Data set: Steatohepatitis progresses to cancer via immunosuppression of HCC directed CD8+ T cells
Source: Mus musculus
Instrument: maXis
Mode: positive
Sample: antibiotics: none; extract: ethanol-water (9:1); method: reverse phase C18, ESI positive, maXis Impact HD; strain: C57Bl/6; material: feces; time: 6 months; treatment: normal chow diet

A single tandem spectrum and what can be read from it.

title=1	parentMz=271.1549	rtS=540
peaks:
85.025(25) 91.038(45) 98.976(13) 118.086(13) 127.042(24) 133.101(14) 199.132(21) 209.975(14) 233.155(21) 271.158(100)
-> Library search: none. No formula scored well. Fragments with one fitting formula: 118.086 C5H12NO2+, 91.038 C3H7O3+.
